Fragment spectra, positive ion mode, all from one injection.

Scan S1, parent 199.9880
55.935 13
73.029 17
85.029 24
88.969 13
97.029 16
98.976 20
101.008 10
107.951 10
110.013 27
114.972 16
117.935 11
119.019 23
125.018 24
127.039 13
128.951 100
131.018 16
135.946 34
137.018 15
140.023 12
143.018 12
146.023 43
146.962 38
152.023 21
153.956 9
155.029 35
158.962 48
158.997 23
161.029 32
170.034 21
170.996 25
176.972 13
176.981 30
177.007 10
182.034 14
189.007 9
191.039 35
Reads as inorganic or metal-containing ion. This scan alone may not settle the call. (p = 0.78). Observed at 210 s.

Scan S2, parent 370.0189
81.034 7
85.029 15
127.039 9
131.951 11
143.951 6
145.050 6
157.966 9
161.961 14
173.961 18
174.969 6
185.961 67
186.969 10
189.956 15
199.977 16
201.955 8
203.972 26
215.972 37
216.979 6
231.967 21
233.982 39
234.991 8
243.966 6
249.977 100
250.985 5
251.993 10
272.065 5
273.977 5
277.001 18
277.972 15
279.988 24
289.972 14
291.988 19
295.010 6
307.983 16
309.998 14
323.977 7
Reads as inorganic or metal-containing ion. (p = 0.80). Observed at 210 s.

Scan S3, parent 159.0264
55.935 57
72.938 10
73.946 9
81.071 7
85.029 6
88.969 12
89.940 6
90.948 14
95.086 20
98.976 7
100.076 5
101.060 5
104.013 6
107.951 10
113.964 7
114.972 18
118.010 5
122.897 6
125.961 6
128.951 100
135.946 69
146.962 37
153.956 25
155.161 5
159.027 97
Reads as inorganic or metal-containing ion. (p = 0.80). Observed at 210 s.

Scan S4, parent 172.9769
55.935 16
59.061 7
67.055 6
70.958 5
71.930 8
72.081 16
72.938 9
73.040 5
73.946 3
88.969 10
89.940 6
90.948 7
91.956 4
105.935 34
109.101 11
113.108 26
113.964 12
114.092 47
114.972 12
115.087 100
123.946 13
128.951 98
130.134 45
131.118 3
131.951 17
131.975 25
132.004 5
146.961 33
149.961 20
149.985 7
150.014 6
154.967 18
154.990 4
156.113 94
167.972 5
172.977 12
Probably not a sample metabolite as such: iron adduct ion, FeC4H7NO3+. (p = 0.93). Observed at 211 s.

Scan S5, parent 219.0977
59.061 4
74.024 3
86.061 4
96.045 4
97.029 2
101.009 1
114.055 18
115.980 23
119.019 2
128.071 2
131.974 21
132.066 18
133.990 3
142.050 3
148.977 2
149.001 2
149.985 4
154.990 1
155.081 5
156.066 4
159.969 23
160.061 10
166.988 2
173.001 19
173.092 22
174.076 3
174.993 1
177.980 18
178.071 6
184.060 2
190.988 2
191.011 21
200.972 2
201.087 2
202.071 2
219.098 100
Ion C8H15N2O5+, likely [M+H]+ of C8H14N2O5; structure open. Observed at 211 s.

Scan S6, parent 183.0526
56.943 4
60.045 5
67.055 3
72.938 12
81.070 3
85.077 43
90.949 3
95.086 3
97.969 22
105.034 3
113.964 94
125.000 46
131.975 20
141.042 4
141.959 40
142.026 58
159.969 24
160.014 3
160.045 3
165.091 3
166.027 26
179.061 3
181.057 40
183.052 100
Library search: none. Formula: undetermined. Neutral losses: NH3 to 166.027, H3PO4 to 85.077. Low-mass fragments fit 85.077 C4H9N2+. Observed at 211 s.

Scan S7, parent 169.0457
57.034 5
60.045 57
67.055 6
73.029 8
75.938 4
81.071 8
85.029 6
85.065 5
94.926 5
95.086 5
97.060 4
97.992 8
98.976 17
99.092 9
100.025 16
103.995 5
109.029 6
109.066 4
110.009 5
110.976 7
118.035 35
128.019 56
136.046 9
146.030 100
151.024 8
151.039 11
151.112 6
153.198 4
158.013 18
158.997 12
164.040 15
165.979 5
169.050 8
Probably not a sample metabolite as such: magnesium adduct ion, MgC5H9N2O3+. (p = 0.85). Observed at 212 s.

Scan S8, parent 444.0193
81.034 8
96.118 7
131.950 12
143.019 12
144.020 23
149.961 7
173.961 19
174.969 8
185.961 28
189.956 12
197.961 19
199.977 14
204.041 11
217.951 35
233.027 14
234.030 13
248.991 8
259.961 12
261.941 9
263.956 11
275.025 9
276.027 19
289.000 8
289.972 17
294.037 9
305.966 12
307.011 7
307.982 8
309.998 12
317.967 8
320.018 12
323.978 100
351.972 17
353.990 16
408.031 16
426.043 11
Reads as inorganic or metal-containing ion. (p = 0.80). Observed at 213 s.

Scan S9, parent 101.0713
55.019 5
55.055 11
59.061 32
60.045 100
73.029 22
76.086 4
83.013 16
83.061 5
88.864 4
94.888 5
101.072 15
Best ion formula, uncertain: C4H9N2O+. (p = 0.69). Observed at 213 s.
Annotated peaks: m/z 55.019 C3H3O+ (CH6N2 lost); m/z 59.061 C2H7N2+ (C2H2O lost); m/z 60.045 C2H6NO+ (C2H3N lost); m/z 83.061 C4H7N2+ (H2O lost); m/z 101.072 C4H9N2O+ (precursor)

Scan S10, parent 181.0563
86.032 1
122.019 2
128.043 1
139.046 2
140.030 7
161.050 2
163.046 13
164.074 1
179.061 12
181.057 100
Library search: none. Formula: undetermined. Neutral losses: H2O to 163.046, HF to 161.050, C2H2O to 139.046. Observed at 213 s.

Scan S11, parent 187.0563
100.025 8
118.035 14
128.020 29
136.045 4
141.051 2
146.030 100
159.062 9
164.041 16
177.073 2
Probably not a sample metabolite as such: magnesium adduct ion, MgC5H11N2O4+. (p = 0.79). Observed at 213 s.

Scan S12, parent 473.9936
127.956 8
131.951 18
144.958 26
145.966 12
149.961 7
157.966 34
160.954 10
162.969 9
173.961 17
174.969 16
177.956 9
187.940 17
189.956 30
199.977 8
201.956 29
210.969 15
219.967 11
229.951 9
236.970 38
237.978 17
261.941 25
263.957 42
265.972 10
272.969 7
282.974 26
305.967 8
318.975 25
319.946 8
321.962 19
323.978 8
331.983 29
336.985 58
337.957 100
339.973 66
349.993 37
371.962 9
Reads as inorganic or metal-containing ion. (p = 0.80). Observed at 213 s.

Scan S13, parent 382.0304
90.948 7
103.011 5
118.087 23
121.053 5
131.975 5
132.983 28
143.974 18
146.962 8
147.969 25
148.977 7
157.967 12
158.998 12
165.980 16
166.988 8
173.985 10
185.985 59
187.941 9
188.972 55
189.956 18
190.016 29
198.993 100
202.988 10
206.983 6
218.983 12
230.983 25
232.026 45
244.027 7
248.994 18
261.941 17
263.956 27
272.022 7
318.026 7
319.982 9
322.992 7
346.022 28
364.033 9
Reads as inorganic or metal-containing ion. (p = 0.80). Observed at 214 s.

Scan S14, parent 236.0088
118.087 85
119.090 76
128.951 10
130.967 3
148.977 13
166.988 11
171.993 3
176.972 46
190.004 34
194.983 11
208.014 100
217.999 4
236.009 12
Reads as inorganic or metal-containing ion. (p = 0.80). Observed at 214 s.

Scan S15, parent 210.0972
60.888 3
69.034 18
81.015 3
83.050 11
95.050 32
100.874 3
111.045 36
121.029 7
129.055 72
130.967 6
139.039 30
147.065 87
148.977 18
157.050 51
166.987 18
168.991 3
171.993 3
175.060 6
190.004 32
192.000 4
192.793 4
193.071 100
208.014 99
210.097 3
[M+NH4]+ of C7H12O6; best candidate, uncertain: Quinic acid, O=C(O)C1(O)CC(O)C(O)C(O)C1. (p = 0.52). Observed at 215 s.
Annotated peaks: m/z 69.034 C4H5O+ (C3H11NO5 lost); m/z 83.050 C5H7O+ (C2H9NO5 lost); m/z 95.050 C6H7O+ (CH9NO5 lost); m/z 111.045 C6H7O2+ (CH9NO4 lost); m/z 121.029 C7H5O2+ (H11NO4 lost); m/z 129.055 C6H9O3+ (CH7NO3 lost); m/z 139.039 C7H7O3+ (H9NO3 lost); m/z 147.065 C6H11O4+ (CH5NO2 lost); m/z 157.050 C7H9O4+ (2 H2O + NH3 lost); m/z 175.060 C7H11O5+ (H2O + NH3 lost); m/z 193.071 C7H13O6+ (NH3 lost); m/z 210.097 C7H16NO6+ (precursor)
Structure candidates for C7H12O6 [M+NH4]+, most likely first: Quinic acid, O=C(O)C1(O)CC(O)C(O)C(O)C1: 0.52; 1,2,4,5-tetrahydroxycyclohexane-1-carboxylic acid, O=C(O)C1(O)CC(O)C(O)CC1O: 0.05; 1,2,3,4-tetrahydroxycyclohexane-1-carboxylic acid, O=C(O)C1(O)CCC(O)C(O)C1O: 0.04; 2,3,5,6-tetrahydroxycyclohexane-1-carboxylic acid, O=C(O)C1C(O)C(O)CC(O)C1O: 0.03; other: 0.36

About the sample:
Sample origin: Gossypium
Mass spectrometer: Q Exactive
Preparation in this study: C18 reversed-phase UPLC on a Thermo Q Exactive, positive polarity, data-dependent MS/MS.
Method: C18 reversed phase UPLC, positive mode, Q Exactive
Material: cotton leaves
Study: Massive Cotton pos gutcontent faeces
